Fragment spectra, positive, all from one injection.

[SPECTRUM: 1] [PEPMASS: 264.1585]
pk 97.968 355, pk 110.102 115
pk 120.080 541 <C8H10N+>, pk 120.099 120
pk 121.100 98 <C9H13+>, pk 123.078 132 <C8H11O+>
pk 130.065 140 <C9H8N+>, pk 130.086 100 <C6H12NO2+>
pk 136.074 103 <C8H10NO+>, pk 146.117 999 <C7H16NO2+>
pk 166.983 135, pk 204.139 450 <C13H18NO+>
pk 217.135 113, pk 239.120 100
END
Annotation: Ion formula probably C15H22NO3+. Elutes at 7.8 min.

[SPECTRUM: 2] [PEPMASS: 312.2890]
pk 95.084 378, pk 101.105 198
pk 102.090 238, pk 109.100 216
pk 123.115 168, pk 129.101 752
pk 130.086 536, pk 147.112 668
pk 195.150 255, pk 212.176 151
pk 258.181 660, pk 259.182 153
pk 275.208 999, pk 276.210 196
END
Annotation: Small ions: 101.105 C5H13N2+. Elutes at 8.0 min.

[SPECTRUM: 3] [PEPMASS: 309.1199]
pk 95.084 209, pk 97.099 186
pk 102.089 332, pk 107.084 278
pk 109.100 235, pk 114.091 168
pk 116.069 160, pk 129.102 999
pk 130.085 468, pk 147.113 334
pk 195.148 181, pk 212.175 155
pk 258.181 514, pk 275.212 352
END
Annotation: Small ions: 116.069 C5H10NO2+, 97.099 C7H13+. Elutes at 8.0 min.

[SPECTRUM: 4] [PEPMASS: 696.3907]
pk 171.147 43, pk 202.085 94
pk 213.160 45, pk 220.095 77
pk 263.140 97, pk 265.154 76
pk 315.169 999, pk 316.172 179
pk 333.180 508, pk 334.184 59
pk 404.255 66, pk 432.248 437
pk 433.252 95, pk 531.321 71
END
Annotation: Unassigned. Elutes at 8.1 min.

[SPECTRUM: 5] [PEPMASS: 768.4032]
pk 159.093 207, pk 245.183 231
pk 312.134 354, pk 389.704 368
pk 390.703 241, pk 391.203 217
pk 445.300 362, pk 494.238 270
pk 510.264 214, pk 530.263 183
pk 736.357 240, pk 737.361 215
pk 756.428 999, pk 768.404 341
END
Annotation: Mass differences fit CH5N to 737.361. Elutes at 8.2 min.

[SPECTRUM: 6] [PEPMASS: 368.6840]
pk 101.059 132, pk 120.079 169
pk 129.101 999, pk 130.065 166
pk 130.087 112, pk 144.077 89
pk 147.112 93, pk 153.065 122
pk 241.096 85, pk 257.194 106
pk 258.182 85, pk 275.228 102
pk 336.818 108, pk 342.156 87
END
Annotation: Unassigned. Elutes at 8.2 min.

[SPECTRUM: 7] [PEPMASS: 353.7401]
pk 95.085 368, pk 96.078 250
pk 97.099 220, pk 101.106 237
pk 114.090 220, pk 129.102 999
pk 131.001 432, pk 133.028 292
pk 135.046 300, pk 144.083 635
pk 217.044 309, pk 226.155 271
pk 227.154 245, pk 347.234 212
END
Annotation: Small ions: 101.106 C5H13N2+, 97.099 C7H13+. Elutes at 8.4 min.

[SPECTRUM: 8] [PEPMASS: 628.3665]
pk 126.091 40, pk 154.085 50 <C8H12NO2+>
pk 197.127 51 <C10H17N2O2+>, pk 217.133 95 <C13H17N2O+>
pk 221.163 49 <C13H21N2O+>, pk 239.176 84
pk 245.128 62 <C14H17N2O2+>, pk 263.139 999
pk 264.142 161, pk 267.171 145
pk 362.208 65, pk 416.218 158 <C22H30N3O5+>
pk 529.301 45 <C28H41N4O6+>, pk 628.370 70 <C33H50N5O7+ precursor>
END
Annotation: Ion formula probably C33H50N5O7+. Elutes at 8.4 min.

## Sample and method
Species: Photorhabdus or Xenorhabdus
MS platform: impact
Preparation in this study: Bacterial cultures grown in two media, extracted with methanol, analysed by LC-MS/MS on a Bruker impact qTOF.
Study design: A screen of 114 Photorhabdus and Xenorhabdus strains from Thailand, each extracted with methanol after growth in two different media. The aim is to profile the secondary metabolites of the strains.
Extract: methanol
Method: Bruker impact qTOF LC-MS/MS
Material: bacterial culture extract
Title: PhotoXeno Thai screen
Tags: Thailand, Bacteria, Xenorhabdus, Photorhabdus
